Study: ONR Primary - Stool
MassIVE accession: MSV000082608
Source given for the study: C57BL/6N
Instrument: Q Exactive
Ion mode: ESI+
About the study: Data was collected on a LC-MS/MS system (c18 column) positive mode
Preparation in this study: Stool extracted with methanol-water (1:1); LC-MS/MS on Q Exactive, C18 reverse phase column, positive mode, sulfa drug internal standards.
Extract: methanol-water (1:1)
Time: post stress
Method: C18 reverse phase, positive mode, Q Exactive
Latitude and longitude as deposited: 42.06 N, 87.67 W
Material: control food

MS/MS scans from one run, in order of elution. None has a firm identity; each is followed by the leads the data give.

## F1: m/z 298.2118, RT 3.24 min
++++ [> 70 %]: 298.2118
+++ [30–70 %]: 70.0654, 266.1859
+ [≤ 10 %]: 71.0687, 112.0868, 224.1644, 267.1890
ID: Neutral losses: CH4O to 266.1859. Formula candidates: C15H28N3O3+, score 0.75. The first would be C15H27N3O3 as [M+H]+. If C15H28N3O3+: main product ions: 266.1859 C14H24N3O2+, 224.1644 C13H22NO2+, 112.0868 C5H10N3+, 70.0654 C4H8N+. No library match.

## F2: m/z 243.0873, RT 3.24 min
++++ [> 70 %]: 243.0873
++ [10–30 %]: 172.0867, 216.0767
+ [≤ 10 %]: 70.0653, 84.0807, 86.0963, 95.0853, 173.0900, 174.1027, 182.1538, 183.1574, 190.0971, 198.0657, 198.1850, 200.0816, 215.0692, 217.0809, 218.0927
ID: Likely lumichrome, Cc1cc2nc3[nH]c(=O)[nH]c(=O)c3nc2cc1C (C12H10N4O2, [M+H]+). Class: Pteridines and derivatives. Estimated probability 0.87.
Chance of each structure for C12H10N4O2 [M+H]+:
87% lumichrome, Cc1cc2nc3[nH]c(=O)[nH]c(=O)c3nc2cc1C
13% not listed
Annotated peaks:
m/z 243.0873 precursor
m/z 216.0767 C11H10N3O2+
m/z 200.0816 C11H10N3O+
m/z 198.0657 C11H8N3O+
m/z 172.0867 C10H10N3+

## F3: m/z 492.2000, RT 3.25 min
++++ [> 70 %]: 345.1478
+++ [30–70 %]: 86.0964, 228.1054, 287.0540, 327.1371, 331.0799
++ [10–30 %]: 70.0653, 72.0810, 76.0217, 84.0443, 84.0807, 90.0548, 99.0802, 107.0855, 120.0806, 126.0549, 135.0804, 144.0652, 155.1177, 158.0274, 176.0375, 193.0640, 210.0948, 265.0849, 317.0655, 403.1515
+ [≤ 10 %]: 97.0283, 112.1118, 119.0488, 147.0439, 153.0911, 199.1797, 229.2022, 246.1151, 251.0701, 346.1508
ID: Tentative composition C20H34N3O9S+. Estimated probability 0.74.
Annotated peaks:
m/z 403.1515 C17H27N2O7S+
m/z 345.1478 C15H25N2O5S+
m/z 331.0799 C9H19N2O9S+
m/z 327.1371 C15H23N2O4S+
m/z 317.0655 C8H17N2O9S+
m/z 287.0540 C7H15N2O8S+
m/z 228.1054 C11H18NO2S+
m/z 210.0948 C11H16NOS+
m/z 199.1797 C11H23N2O+
m/z 176.0375 C6H10NO3S+
m/z 158.0274 C6H8NO2S+
m/z 155.1177 C8H15N2O+
m/z 153.0911 C9H13O2+
m/z 147.0439 C9H7O2+
m/z 144.0652 C6H10NO3+
m/z 135.0804 C9H11O+
m/z 126.0549 C6H8NO2+
m/z 120.0806 C8H10N+
m/z 119.0488 C8H7O+
m/z 112.1118 C7H14N+
m/z 107.0855 C8H11+
m/z 99.0802 C6H11O+
m/z 97.0283 C5H5O2+
m/z 90.0548 C3H8NO2+
m/z 86.0964 C5H12N+
m/z 84.0807 C5H10N+
m/z 84.0443 C4H6NO+
m/z 76.0217 C2H6NS+
m/z 72.0810 C4H10N+
m/z 70.0653 C4H8N+

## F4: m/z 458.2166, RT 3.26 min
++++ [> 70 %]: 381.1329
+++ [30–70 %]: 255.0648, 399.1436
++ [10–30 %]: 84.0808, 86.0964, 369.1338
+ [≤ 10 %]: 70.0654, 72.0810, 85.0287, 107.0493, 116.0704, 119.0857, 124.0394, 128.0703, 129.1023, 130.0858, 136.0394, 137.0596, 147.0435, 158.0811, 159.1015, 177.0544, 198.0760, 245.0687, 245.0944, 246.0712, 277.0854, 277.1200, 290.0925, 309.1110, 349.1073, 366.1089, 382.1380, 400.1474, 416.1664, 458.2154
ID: Neutral losses: C3H9N to 399.1436. Formula candidates: C25H32NO7+, score 0.71. If C25H32NO7+: fragment formulas: 399.1436 C22H23O7+, 381.1329 C22H21O6+, 369.1338 C21H21O6+, 309.1110 C19H17O4+, 255.0648 C15H11O4+, 177.0544 C10H9O3+, 159.1015 C8H15O3+, 147.0435 C9H7O2+, 137.0596 C8H9O2+. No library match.

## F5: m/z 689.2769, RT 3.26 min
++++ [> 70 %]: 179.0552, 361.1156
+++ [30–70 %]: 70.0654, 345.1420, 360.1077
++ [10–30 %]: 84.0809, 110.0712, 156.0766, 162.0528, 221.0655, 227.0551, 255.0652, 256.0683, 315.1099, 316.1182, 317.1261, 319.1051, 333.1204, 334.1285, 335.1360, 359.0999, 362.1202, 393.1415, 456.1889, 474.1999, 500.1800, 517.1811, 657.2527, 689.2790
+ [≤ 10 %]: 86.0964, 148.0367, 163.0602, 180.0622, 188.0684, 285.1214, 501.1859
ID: Tentative composition C34H42N4NaO10+. Estimated probability 0.59.
Chance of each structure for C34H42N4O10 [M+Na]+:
14% COC(=O)C1C(=O)c2c([nH]c(CC3NC(=O)C(C)=C3CCO)c2C)C1c1[nH]c(CC2NC(=O)C(C(O)CO)=C2C)c(C)c1CCC(=O)O (in silico)
86% not listed
Annotated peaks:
m/z 689.2790 precursor
m/z 657.2527 C33H38N4NaO9+
m/z 474.1999 C25H29N3NaO5+
m/z 456.1889 C25H27N3NaO4+
m/z 360.1077 C18H18NO7+
m/z 334.1285 C17H20NO6+
m/z 317.1261 C18H18N2NaO2+
m/z 316.1182 C17H18NO5+
m/z 285.1214 C14H18N2NaO3+
m/z 256.0683 C11H11N3NaO3+
m/z 227.0551 C10H11O6+
m/z 221.0655 C8H13O7+
m/z 188.0684 C9H11NNaO2+
m/z 179.0552 C6H11O6+
m/z 163.0602 C6H11O5+
m/z 162.0528 C7H9NNaO2+
m/z 156.0766 C6H10N3O2+
m/z 148.0367 C6H7NNaO2+
m/z 110.0712 C5H8N3+
m/z 86.0964 C5H12N+
m/z 84.0809 C5H10N+
m/z 70.0654 C4H8N+

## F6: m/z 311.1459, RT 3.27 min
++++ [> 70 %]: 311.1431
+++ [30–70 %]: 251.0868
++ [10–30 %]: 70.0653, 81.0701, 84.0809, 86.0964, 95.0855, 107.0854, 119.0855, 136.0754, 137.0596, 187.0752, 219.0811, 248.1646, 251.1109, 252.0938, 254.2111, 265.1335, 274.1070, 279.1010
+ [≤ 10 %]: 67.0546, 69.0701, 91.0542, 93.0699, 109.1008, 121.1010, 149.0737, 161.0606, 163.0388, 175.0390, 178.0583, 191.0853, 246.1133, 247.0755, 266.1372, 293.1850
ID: Low-mass fragments fit 121.1010 C9H13+, 119.0855 C9H11+, 109.1008 C8H13+, 107.0854 C8H11+, 95.0855 C7H11+, 93.0699 C7H9+, 91.0542 C7H7+, 86.0964 C5H12N+, 84.0809 C5H10N+, 81.0701 C6H9+, 70.0653 C4H8N+, 69.0701 C5H9+, 67.0546 C5H7+. Often a marker: 91.0542 (benzyl or tropylium), 86.0964 (leucine or isoleucine immonium), 84.0809 (lysine or pipecolate immonium); isomers are possible. Formula: undetermined. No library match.

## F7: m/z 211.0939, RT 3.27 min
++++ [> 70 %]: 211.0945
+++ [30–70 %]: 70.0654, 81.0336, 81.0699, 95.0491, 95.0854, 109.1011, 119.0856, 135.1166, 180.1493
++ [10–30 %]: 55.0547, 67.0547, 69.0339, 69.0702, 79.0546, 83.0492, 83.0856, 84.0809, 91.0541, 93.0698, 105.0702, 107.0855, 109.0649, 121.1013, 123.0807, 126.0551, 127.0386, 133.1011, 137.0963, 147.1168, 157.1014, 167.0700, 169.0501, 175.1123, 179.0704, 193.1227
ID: Low-mass fragments fit 109.1011 C8H13+, 95.0854 C7H11+, 83.0856 C6H11+, 83.0492 C5H7O+, 81.0699 C6H9+, 70.0654 C4H8N+, 69.0702 C5H9+, 69.0339 C4H5O+, 67.0547 C5H7+, 55.0547 C4H7+. Often a marker: 70.0654 (proline immonium); isomers are possible. Formula: undetermined. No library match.

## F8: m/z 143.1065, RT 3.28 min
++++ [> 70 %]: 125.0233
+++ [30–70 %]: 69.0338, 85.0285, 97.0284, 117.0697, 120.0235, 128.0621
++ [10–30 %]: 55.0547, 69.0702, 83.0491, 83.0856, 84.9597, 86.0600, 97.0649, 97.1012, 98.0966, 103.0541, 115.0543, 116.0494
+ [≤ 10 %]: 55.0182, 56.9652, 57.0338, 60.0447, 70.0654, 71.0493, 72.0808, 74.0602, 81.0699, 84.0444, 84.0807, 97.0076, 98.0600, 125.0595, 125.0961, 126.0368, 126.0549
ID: Ion C8H15O2+, likely [M+H]+ of C8H14O2; structure open.

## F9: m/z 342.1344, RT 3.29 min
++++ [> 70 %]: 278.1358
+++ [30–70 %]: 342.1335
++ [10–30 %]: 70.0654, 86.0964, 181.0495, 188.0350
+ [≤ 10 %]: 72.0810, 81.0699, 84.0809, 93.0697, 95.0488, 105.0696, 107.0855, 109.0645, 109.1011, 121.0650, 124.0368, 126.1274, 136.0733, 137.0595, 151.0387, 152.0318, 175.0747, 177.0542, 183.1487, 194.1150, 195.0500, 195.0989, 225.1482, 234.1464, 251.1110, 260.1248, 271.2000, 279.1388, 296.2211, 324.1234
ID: Low-mass fragments fit 86.0964 C5H12N+, 84.0809 C5H10N+, 70.0654 C4H8N+. Formula candidates: C14H25NNaO5S+, score 0.41. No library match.

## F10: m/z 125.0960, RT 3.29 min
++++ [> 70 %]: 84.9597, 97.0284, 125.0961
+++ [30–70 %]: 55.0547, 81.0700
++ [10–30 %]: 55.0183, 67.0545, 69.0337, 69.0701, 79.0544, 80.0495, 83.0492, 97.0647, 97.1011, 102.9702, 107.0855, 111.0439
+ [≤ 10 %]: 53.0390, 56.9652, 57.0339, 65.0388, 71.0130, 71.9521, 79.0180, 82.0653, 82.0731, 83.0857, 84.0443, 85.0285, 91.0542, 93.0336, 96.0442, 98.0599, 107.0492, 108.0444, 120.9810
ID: Composition C8H13O+; not identified further. Estimated probability 1.00.
Annotated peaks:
m/z 125.0961 precursor
m/z 107.0855 C8H11+
m/z 97.1011 C7H13+
m/z 97.0647 C6H9O+
m/z 83.0857 C6H11+
m/z 83.0492 C5H7O+
m/z 81.0700 C6H9+
m/z 79.0544 C6H7+
m/z 69.0701 C5H9+
m/z 69.0337 C4H5O+
m/z 67.0545 C5H7+
m/z 65.0388 C5H5+
m/z 55.0547 C4H7+
m/z 55.0183 C3H3O+

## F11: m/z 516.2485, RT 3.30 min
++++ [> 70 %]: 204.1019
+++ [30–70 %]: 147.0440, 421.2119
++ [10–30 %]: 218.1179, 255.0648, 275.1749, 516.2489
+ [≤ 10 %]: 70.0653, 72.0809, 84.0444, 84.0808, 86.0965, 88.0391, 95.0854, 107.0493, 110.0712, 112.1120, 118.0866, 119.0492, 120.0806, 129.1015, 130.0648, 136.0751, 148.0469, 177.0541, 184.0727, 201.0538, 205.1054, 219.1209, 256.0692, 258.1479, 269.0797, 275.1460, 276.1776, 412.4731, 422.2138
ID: Low-mass fragments fit 112.1120 C7H14N+, 86.0965 C5H12N+, 84.0808 C5H10N+, 72.0809 C4H10N+, 70.0653 C4H8N+. Formula: undetermined. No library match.

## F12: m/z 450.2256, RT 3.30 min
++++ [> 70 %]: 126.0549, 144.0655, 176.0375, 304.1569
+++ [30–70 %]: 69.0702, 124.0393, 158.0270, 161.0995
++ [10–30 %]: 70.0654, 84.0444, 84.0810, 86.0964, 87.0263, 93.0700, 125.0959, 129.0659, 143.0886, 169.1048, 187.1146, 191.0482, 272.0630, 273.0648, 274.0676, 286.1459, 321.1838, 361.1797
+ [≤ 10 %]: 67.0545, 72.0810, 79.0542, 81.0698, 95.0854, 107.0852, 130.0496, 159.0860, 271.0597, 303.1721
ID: Ion C19H36N3O7S+, likely [M+H]+ of C19H35N3O7S; structure open. Estimated probability 0.77.
Annotated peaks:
m/z 361.1797 C16H29N2O5S+
m/z 321.1838 C14H29N2O4S+
m/z 304.1569 C14H26NO4S+
m/z 286.1459 C14H24NO3S+
m/z 274.0676 C9H12N3O7+
m/z 271.0597 C7H15N2O7S+
m/z 187.1146 C10H19OS+
m/z 176.0375 C6H10NO3S+
m/z 169.1048 C10H17S+
m/z 161.0995 C8H17OS+
m/z 158.0270 C6H8NO2S+
m/z 144.0655 C6H10NO3+
m/z 143.0886 C8H15S+
m/z 130.0496 C5H8NO3+
m/z 129.0659 C5H9N2O2+
m/z 126.0549 C6H8NO2+
m/z 125.0959 C8H13O+
m/z 124.0393 C6H6NO2+
m/z 107.0852 C8H11+
m/z 95.0854 C7H11+
m/z 93.0700 C7H9+
m/z 87.0263 C4H7S+
m/z 86.0964 C5H12N+
m/z 84.0810 C5H10N+
m/z 84.0444 C4H6NO+
m/z 81.0698 C6H9+
m/z 79.0542 C6H7+
m/z 72.0810 C4H10N+
m/z 70.0654 C4H8N+
m/z 69.0702 C5H9+
m/z 67.0545 C5H7+

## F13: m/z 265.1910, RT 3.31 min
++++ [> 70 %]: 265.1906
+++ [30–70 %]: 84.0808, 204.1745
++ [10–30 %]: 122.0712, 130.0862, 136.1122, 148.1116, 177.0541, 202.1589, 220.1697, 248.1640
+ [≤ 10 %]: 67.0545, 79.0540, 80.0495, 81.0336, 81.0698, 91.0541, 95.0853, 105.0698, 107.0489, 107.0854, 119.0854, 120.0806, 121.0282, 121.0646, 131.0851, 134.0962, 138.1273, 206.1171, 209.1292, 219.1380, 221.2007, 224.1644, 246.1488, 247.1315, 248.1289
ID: Tentative composition C15H25N2O2+. A better scan would help confirm this. Estimated probability 0.85.
Annotated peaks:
m/z 265.1906 precursor
m/z 248.1640 C15H22NO2+
m/z 224.1644 C13H22NO2+
m/z 221.2007 C14H25N2+
m/z 220.1697 C14H22NO+
m/z 219.1380 C14H19O2+
m/z 209.1292 C11H17N2O2+
m/z 206.1171 C12H16NO2+
m/z 204.1745 C14H22N+
m/z 202.1589 C14H20N+
m/z 148.1116 C10H14N+
m/z 138.1273 C9H16N+
m/z 136.1122 C9H14N+
m/z 134.0962 C9H12N+
m/z 131.0851 C10H11+
m/z 130.0862 C6H12NO2+
m/z 121.0646 C8H9O+
m/z 121.0282 C7H5O2+
m/z 120.0806 C8H10N+
m/z 119.0854 C9H11+
m/z 107.0854 C8H11+
m/z 107.0489 C7H7O+
m/z 105.0698 C8H9+
m/z 95.0853 C7H11+
m/z 91.0541 C7H7+
m/z 84.0808 C5H10N+
m/z 81.0698 C6H9+
m/z 81.0336 C5H5O+
m/z 80.0495 C5H6N+
m/z 79.0540 C6H7+
m/z 67.0545 C5H7+

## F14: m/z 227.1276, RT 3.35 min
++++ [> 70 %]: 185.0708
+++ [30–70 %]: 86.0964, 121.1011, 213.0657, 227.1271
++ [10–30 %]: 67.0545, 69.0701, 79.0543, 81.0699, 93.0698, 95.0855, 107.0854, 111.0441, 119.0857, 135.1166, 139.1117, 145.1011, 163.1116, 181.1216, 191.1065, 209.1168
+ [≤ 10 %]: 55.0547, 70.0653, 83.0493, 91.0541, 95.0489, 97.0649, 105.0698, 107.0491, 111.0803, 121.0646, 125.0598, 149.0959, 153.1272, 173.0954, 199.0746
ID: Neutral losses: H2O to 209.1168, CH2O2 + H2O to 163.1116, C5H8O4 to 95.0855, C6H10O4 to 81.0699. Low-mass fragments fit 163.1116 C11H15O+, 153.1272 C10H17O+, 149.0959 C10H13O+, 139.1117 C9H15O+, 135.1166 C10H15+, 125.0598 C7H9O2+, 121.1011 C9H13+, 121.0646 C8H9O+, 119.0857 C9H11+, 111.0803 C7H11O+, 111.0441 C6H7O2+, 107.0854 C8H11+, 107.0491 C7H7O+, 105.0698 C8H9+, 97.0649 C6H9O+, 95.0855 C7H11+, 95.0489 C6H7O+, 93.0698 C7H9+, 91.0541 C7H7+, 86.0964 C5H12N+, 83.0493 C5H7O+, 81.0699 C6H9+, 79.0543 C6H7+, 70.0653 C4H8N+, 69.0701 C5H9+, 67.0545 C5H7+, 55.0547 C4H7+. Often a marker: 86.0964 (leucine or isoleucine immonium); isomers are possible. Formula: undetermined. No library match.

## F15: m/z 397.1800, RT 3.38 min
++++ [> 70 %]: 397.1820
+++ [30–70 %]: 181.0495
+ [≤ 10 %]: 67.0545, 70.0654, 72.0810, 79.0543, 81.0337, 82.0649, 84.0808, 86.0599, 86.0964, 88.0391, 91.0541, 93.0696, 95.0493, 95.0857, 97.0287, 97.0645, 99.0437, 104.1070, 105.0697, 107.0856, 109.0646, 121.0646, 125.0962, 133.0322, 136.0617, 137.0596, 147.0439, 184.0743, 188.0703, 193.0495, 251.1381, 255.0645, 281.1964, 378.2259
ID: Low-mass fragments fit 136.0617 C5H6N5+, 86.0964 C5H12N+, 84.0808 C5H10N+, 72.0810 C4H10N+, 70.0654 C4H8N+. Often a marker: 84.0808 (lysine or pipecolate immonium), 70.0654 (proline immonium); isomers are possible. Formula: undetermined. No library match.

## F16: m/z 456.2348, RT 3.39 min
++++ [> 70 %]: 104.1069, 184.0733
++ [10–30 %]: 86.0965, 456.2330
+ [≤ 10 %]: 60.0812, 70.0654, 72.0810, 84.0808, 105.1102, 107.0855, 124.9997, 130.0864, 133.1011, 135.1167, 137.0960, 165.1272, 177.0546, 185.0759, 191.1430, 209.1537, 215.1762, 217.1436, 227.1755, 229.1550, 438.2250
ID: Ion C19H39NO9P+, likely [M+H]+ of C19H38NO9P; structure open. Estimated probability 0.90.
Chance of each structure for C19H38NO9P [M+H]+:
13% CCOC(=O)CCCCCCCC(=O)OCC(O)COP(=O)([O-])OCC[N+](C)(C)C (in silico)
87% not listed
Annotated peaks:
m/z 456.2330 precursor
m/z 438.2250 C19H37NO8P+
m/z 184.0733 C5H15NO4P+
m/z 124.9997 C2H6O4P+
m/z 104.1069 C5H14NO+
m/z 86.0965 C5H12N+
m/z 84.0808 C5H10N+
